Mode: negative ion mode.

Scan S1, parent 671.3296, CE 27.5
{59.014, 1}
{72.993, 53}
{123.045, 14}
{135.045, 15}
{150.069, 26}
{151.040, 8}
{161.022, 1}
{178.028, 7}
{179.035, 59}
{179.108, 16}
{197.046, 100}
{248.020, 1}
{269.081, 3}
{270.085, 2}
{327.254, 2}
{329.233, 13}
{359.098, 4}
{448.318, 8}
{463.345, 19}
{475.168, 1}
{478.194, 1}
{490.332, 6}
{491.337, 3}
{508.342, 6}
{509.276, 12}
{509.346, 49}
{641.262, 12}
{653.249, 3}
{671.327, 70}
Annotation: Ion formula probably C33H51O14-.
Peak formulas, by exact mass: 72.993 = C2HO3- | 123.045 = C7H7O2- | 135.045 = C8H7O2- | 150.069 = C9H10O2-• | 151.040 = C8H7O3- | 179.035 = C9H7O4- | 179.108 = C11H15O2- | 197.046 = C9H9O5- | 329.233 = C18H33O5- | 359.098 = C15H19O10- | 463.345 = C28H47O5- | 509.276 = C27H41O9- (loss of C6H10O5) | 671.327 = C33H51O14- precursor

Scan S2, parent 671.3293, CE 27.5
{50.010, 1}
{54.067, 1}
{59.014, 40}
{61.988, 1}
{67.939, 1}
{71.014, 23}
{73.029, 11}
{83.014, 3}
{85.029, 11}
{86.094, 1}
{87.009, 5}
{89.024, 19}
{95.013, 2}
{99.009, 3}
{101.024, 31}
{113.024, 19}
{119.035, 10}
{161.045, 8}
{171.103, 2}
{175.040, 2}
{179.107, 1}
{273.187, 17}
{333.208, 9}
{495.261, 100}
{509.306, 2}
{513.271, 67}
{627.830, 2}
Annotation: Ion formula probably C33H51O14-.
Peak formulas, by exact mass: 59.014 = C2H3O2- | 71.014 = C3H3O2- | 73.029 = C3H5O2- | 85.029 = C4H5O2- | 87.009 = C3H3O3- | 89.024 = C3H5O3- | 101.024 = C4H5O3- | 113.024 = C5H5O3- | 119.035 = C4H7O4- | 161.045 = C6H9O5- | 273.187 = C18H25O2- | 333.208 = C20H29O4- | 495.261 = C26H39O9- (loss of C7H12O5) | 513.271 = C26H41O10- (loss of C7H10O4)

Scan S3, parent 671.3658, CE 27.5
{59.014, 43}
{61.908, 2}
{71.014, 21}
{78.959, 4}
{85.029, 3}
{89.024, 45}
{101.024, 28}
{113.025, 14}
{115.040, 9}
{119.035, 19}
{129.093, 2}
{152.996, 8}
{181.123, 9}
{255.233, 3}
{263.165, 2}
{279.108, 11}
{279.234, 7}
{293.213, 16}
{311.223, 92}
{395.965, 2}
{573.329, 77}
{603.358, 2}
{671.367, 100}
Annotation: Ion formula probably C34H55O13-.
Chance of each structure for C33H54O11 [M+HCOO]-: ecdysone 25-O-glucopyranoside, CC(C(O)CCC(C)(C)OC1OC(CO)C(O)C(O)C1O)C1CCC2(O)C3=CC(=O)C4CC(O)C(O)CC4(C)C3CCC12C, p=17% | not listed, p=83%
Peak formulas, by exact mass: 59.014 = C2H3O2- | 71.014 = C3H3O2- | 89.024 = C3H5O3- | 101.024 = C4H5O3- | 113.025 = C5H5O3- | 115.040 = C5H7O3- | 119.035 = C4H7O4- | 181.123 = C11H17O2- | 279.108 = C11H19O8- | 279.234 = C18H31O2- | 293.213 = C18H29O3- | 311.223 = C18H31O4- | 573.329 = C29H49O11- (loss of C5H6O2) | 671.367 = C34H55O13- precursor

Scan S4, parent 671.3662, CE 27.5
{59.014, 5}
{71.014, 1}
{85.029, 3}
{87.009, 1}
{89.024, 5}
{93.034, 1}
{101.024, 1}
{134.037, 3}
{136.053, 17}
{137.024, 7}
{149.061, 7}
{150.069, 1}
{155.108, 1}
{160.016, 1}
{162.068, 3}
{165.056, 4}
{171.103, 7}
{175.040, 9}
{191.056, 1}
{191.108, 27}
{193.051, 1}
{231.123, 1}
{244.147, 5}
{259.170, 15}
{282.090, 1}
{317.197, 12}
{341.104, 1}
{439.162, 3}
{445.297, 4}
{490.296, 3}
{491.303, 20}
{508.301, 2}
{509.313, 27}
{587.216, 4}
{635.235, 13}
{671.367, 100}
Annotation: Ion formula probably C34H55O13-.
Peak formulas, by exact mass: 59.014 = C2H3O2- | 71.014 = C3H3O2- | 85.029 = C4H5O2- | 89.024 = C3H5O3- | 101.024 = C4H5O3- | 134.037 = C8H6O2-• | 136.053 = C8H8O2-• | 137.024 = C7H5O3- | 149.061 = C9H9O2- | 155.108 = C9H15O2- | 162.068 = C10H10O2-• | 165.056 = C9H9O3- | 171.103 = C9H15O3- | 175.040 = C10H7O3- | 191.056 = C7H11O6- | 191.108 = C12H15O2- | 193.051 = C10H9O4- | 231.123 = C11H19O5- | 244.147 = C16H20O2-• | 259.170 = C17H23O2- | 317.197 = C16H29O6- | 341.104 = C19H17O6- | 439.162 = C21H27O10- | 445.297 = C27H41O5- | 490.296 = C28H42O7-• | 491.303 = C28H43O7- (loss of C6H12O6) | 509.313 = C28H45O8- (loss of C6H10O5) | 671.367 = C34H55O13- precursor

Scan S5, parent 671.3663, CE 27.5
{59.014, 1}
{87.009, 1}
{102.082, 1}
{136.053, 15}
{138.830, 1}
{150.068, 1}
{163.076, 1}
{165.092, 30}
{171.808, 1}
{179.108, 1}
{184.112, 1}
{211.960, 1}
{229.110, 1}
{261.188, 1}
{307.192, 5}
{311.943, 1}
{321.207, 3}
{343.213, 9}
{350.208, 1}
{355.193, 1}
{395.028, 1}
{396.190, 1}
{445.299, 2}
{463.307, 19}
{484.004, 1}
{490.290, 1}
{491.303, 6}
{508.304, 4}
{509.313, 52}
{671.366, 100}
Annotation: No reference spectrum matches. Candidate ion formulas, none certain: C35H51N4O9- 0.10. Precursor loses C6H10O5 to 509.313, C6H12O6 to 491.303.

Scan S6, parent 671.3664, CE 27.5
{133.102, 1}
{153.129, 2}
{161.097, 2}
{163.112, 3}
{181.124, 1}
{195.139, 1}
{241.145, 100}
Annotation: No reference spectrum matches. Candidate ion formulas, none certain: C34H55O13- 0.36.

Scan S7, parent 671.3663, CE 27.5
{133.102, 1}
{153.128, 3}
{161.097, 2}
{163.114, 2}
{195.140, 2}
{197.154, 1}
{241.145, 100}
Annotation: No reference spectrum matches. Candidate ion formulas, none certain: C34H55O13- 0.37.

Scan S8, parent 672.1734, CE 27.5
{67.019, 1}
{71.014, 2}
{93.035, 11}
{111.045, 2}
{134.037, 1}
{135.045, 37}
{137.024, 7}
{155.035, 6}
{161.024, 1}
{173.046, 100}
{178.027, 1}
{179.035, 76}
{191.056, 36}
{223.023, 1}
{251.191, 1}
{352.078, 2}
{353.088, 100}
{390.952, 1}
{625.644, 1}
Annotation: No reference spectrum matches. Candidate ion formulas, none certain: C35H30NO13- 0.39. Small ions: 155.035 C7H7O4-, 93.035 C6H5O-.

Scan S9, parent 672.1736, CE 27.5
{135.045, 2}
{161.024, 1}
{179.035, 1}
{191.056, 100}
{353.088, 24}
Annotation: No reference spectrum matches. Candidate ion formulas, none certain: C35H30NO13- 0.29.

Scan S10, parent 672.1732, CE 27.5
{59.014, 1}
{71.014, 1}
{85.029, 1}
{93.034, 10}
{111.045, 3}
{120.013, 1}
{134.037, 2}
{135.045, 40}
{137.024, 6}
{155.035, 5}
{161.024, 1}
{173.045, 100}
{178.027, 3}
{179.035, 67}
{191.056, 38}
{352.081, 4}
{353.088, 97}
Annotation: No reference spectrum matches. Candidate ion formulas, none certain: C35H30NO13- 0.39.

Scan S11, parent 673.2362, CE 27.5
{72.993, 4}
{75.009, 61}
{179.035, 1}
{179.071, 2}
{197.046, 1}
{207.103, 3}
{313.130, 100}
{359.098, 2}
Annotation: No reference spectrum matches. Candidate ion formulas, none certain: C30H41O17- 0.80; C41H38O7P- 0.12. Assuming C30H41O17-: fragment formulas: 313.130 C15H21O7-, 75.009 C2H3O3-.

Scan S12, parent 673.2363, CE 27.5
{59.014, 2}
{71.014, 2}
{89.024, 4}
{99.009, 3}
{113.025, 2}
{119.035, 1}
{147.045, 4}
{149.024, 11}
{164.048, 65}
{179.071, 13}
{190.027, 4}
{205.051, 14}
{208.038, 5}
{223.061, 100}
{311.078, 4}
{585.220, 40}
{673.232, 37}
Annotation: Ion formula probably C30H41O17-.
Peak formulas, by exact mass: 149.024 = C8H5O3- | 164.048 = C9H8O3-• | 179.071 = C10H11O3- | 205.051 = C11H9O4- | 223.061 = C11H11O5- | 311.078 = C14H15O8- | 585.220 = C27H37O14- (loss of C3H4O3) | 673.232 = C30H41O17- precursor

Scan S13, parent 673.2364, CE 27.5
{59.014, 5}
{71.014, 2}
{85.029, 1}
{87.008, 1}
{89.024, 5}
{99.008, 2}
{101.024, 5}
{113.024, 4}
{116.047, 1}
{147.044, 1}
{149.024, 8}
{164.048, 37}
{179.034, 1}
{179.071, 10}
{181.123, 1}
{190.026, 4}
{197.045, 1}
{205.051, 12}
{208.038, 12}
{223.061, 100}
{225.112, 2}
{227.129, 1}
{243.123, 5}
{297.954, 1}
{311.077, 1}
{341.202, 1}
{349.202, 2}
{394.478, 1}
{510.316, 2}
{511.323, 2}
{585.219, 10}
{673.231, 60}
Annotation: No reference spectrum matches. Formula: undetermined. Small ions: 101.024 C4H5O3-, 89.024 C3H5O3-.

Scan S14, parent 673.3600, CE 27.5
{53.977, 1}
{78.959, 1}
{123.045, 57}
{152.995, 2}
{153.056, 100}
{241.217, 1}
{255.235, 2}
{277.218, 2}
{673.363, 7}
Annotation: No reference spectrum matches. Candidate ion formulas, none certain: C37H53O11- 0.79. If right, neutral C37H54O11, [M-H]-. Assuming C37H53O11-: fragments: 153.056 C8H9O3-, 123.045 C7H7O2-.

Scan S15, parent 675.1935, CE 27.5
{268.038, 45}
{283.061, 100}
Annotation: C32H35O16-; most likely C32H36O16 as [M-H]-. No structure assigned.
Chance of each structure for C32H36O16 [M-H]-: COc1ccc(-c2cc(=O)c3c(O)cc(OC4OC(COC5OC(C)C(OC(C)=O)C(OC(C)=O)C5O)C(O)C(O)C4O)cc3o2)cc1, p=8% | COc1ccc(-c2cc(=O)c3c(O)cc(OC4OC(COC5OC(C)C(O)C(OC(C)=O)C5OC(C)=O)C(O)C(O)C4O)cc3o2)cc1, p=6% | COc1ccc(-c2cc(=O)c3c(O)cc(OC4OC(COC5OC(C)C(OC(C)=O)C(O)C5OC(C)=O)C(O)C(O)C4O)cc3o2)cc1, p=4% | not listed, p=82%
Peak formulas, by exact mass: 268.038 = C15H8O5-• | 283.061 = C16H11O5-

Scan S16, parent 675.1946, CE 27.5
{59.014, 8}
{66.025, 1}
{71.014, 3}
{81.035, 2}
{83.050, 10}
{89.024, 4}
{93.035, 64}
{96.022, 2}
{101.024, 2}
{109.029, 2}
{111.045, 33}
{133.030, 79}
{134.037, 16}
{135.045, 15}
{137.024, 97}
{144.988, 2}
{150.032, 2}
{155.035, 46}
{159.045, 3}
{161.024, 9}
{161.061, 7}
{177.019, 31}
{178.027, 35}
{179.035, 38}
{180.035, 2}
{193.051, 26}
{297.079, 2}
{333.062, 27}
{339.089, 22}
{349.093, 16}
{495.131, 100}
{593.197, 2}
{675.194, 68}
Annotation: Ion formula probably C32H35O16-.
Peak formulas, by exact mass: 59.014 = C2H3O2- | 83.050 = C5H7O- | 93.035 = C6H5O- | 111.045 = C6H7O2- | 133.030 = C8H5O2- | 134.037 = C8H6O2-• | 135.045 = C8H7O2- | 137.024 = C7H5O3- | 155.035 = C7H7O4- | 161.024 = C9H5O3- | 161.061 = C10H9O2- | 177.019 = C9H5O4- | 178.027 = C9H6O4-• | 179.035 = C9H7O4- | 193.051 = C10H9O4- | 333.062 = C16H13O8- | 339.089 = C19H15O6- | 349.093 = C17H17O8- | 495.131 = C26H23O10- (loss of C6H12O6) | 675.194 = C32H35O16- precursor

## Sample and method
Organism listed for the study: Coptis chinensis
Acquired on: Q Exactive
Project: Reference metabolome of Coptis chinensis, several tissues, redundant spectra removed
